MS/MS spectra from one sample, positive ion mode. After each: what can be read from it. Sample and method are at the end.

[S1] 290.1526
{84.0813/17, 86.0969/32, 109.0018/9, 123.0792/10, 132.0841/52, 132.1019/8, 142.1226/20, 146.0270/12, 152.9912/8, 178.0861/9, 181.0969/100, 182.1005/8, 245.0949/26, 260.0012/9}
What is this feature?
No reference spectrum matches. Formula candidates: C12H24N3O3S+, score 0.32. Precursor loses C2H7N to 245.0949. Fragments with one fitting formula: 142.1226 C8H16NO+, 132.1019 C6H14NO2+, 86.0969 C5H12N+, 84.0813 C5H10N+. Commonly read as 86.0969 (leucine or isoleucine immonium), 84.0813 (lysine or pipecolate immonium), though other structures fit. It comes off at 3.2 min. Energy setting: 30.

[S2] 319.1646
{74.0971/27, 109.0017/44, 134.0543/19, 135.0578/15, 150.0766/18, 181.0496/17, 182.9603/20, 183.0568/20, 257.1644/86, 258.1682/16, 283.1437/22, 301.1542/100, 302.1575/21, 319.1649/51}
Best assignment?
Best ion formula, uncertain: C17H23N2O4+. This spectrum alone may not be enough to confirm it. Estimated probability 0.82. It comes off at 3.3 min. Energy setting: 30.
Assigned peaks: 74.0971 = C4H12N+; 150.0766 = C5H12NO4+; 181.0496 = C9H9O4+; 257.1644 = C16H21N2O+ (loss of CH2O3); 283.1437 = C17H19N2O2+ (loss of 2 H2O); 301.1542 = C17H21N2O3+ (loss of H2O); 319.1649 = C17H23N2O4+ (precursor)

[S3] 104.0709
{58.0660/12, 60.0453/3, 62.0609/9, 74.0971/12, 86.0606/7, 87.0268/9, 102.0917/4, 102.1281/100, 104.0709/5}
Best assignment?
Best ion formula, uncertain: C4H10NO2+. Some main peaks are unassigned, so the spectrum may be mixed. It comes off at 3.3 min. Energy setting: 30.

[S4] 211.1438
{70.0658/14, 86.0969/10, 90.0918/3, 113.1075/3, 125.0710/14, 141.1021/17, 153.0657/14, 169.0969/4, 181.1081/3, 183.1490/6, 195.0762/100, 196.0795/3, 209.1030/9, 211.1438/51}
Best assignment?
Ion C11H19N2O2+, likely [M+H]+ of C11H18N2O2; structure open. It comes off at 3.3 min. Energy setting: 30.

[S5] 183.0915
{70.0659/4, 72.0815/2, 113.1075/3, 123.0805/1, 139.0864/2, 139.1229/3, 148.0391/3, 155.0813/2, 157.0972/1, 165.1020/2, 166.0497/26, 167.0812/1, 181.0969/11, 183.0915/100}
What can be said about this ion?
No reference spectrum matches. No formula scored well. Fragments with one fitting formula: 72.0815 C4H10N+. It comes off at 3.3 min. Energy setting: 30.

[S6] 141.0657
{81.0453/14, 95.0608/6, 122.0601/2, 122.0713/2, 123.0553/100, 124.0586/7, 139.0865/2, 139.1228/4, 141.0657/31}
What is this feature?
Tentatively imidazole propionate, O=C(O)CCc1c[nH]cn1 (C6H8N2O2, [M+H]+). Estimated probability 0.52. It comes off at 3.3 min. Energy setting: 30.
Assigned peaks: 81.0453 = C4H5N2+ (loss of C2H4O2); 95.0608 = C5H7N2+ (loss of CH2O2); 123.0553 = C6H7N2O+ (loss of H2O); 141.0657 = C6H9N2O2+ (precursor)
Candidates for C6H8N2O2 [M+H]+, with the chance of each: imidazole propionate, O=C(O)CCc1c[nH]cn1: 0.52; 2-(1,2-dihydropyrazin-2-yl)acetic acid, O=C(O)CC1C=NC=CN1: 0.05; not listed: 0.43

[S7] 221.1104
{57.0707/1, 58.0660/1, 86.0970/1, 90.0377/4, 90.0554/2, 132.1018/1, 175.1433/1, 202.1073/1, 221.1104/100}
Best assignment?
Tentatively Xylazine, Cc1cccc(C)c1NC1=NCCCS1 (C12H16N2S, [M+H]+). Likely class: Benzene and substituted derivatives. Estimated probability 0.69. It comes off at 3.3 min. Energy setting: 30.
Assigned peaks: 57.0707 = C4H9+; 58.0660 = C3H8N+; 86.0970 = C5H12N+; 90.0377 = C3H8NS+; 221.1104 = C12H17N2S+ (precursor)
Candidates for C12H16N2S [M+H]+, with the chance of each: Xylazine, Cc1cccc(C)c1NC1=NCCCS1: 0.69; not listed: 0.31

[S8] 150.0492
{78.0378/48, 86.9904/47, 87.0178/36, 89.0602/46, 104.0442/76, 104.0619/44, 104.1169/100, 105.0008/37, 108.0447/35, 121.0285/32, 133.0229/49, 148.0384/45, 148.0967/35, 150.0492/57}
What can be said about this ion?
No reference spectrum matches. No formula scored well. Precursor loses NH3 to 133.0229, CH2O2 to 104.0442. It comes off at 3.3 min. Energy setting: 30.

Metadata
Organism: Mus musculus gut microbiota
Acquired on: Thermo Q Exactive Orbitrap
Study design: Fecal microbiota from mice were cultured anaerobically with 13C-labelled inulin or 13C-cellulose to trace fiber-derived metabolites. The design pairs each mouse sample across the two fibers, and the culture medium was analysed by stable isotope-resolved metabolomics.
Method: HILIC positive mode
Dose: 4 g/L
Material: culture medium of fecal microbiota
Time: 24 h
Treatment: 13C-inulin
Study: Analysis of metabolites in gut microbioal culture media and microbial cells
